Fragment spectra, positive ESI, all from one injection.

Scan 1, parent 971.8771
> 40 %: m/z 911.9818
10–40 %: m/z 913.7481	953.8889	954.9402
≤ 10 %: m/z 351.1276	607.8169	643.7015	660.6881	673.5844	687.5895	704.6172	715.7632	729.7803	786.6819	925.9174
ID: Best ion formula, uncertain: C61H115N2O6+. Another ion of the same compound would help confirm this. It comes off at 1721 s.

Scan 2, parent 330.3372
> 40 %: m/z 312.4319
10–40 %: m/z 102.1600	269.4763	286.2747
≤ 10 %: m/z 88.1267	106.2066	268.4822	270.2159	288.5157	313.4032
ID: Composition C20H44NO2+; not identified further. Some main peaks are unassigned, so the spectrum may be mixed. It comes off at 1726 s.

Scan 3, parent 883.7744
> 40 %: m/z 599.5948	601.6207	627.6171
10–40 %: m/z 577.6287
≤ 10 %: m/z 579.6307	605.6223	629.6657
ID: Composition C55H104NaO6+; not identified further. A better scan would help confirm this. It comes off at 1729 s.

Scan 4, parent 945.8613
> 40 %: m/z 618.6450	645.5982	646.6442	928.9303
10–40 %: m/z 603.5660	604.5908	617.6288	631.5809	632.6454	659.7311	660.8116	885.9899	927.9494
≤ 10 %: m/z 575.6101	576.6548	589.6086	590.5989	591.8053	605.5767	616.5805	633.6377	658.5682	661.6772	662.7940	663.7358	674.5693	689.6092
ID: Best ion formula, uncertain: C59H113N2O6+. Another ion of the same compound would help confirm this. It comes off at 1729 s.

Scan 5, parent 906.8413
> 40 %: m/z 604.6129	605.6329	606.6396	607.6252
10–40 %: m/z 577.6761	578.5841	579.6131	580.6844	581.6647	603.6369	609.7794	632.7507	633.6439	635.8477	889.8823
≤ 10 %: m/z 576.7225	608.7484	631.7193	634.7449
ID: Best ion formula, uncertain: C57H110NO6+. What was isolated is the M+2 isotope of that ion. It comes off at 1729 s.

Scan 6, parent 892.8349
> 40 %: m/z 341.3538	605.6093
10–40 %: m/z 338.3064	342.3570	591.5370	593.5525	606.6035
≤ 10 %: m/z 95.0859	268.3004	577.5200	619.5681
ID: Composition C56H110NO6+; not identified further. It comes off at 1730 s.

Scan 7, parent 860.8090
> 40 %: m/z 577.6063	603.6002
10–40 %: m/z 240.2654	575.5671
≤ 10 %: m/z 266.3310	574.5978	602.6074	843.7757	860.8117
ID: Best ion formula, uncertain: C55H106NO5+. It comes off at 1731 s.

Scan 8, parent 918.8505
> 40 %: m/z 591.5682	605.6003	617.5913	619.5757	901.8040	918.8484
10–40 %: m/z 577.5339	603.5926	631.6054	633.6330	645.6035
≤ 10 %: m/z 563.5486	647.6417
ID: Composition C58H112NO6+; not identified further. A better scan would help confirm this. It comes off at 1733 s.

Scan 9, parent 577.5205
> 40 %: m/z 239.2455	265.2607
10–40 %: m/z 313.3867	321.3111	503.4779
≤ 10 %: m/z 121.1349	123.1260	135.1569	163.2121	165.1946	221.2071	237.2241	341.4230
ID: Composition C37H69O4+; not identified further. A better scan would help confirm this. Some main peaks are unassigned, so the spectrum may be mixed. It comes off at 1734 s.

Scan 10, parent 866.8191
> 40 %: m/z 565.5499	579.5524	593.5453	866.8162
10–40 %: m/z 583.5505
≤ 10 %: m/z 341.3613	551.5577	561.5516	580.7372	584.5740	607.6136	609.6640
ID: Composition C54H108NO6+; not identified further. It comes off at 1734 s.

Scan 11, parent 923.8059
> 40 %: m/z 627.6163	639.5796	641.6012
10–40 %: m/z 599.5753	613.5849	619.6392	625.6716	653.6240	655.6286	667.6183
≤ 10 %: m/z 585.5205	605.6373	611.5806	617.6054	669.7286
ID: Best ion formula, uncertain: C58H108NaO6+. Another ion of the same compound would help confirm this. It comes off at 1736 s.

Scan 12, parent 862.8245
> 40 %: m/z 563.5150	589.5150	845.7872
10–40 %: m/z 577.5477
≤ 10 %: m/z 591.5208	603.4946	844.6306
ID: Composition C55H108NO5+; not identified further. Some main peaks are unassigned, so the spectrum may be mixed. It comes off at 1737 s.

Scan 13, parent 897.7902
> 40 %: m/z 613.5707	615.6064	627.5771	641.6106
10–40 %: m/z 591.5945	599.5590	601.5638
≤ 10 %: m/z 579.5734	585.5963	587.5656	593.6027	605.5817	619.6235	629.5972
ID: Composition C56H106NaO6+; not identified further. Another ion of the same compound would help confirm this. It comes off at 1737 s.

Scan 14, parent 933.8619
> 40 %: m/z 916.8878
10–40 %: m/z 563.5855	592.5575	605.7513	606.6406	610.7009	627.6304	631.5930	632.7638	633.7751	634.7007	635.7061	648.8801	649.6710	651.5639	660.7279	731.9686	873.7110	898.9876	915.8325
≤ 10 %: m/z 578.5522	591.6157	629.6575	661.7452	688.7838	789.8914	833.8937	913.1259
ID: Best ion formula, uncertain: C58H113N2O6+. Another ion of the same compound would help confirm this. It comes off at 1738 s.

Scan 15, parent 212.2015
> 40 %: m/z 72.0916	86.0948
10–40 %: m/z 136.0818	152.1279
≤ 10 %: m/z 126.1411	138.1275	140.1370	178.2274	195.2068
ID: Best ion formula, uncertain: C13H26NO+. Some main peaks are unassigned, so the spectrum may be mixed. It comes off at 1738 s.

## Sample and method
Organism: Homo sapiens
MS platform: LTQ Orbitrap Velos
Strain: HEK293T
Material: cells
Treatment: viral protein orf6 plasmid
Time: 48 h
Dataset: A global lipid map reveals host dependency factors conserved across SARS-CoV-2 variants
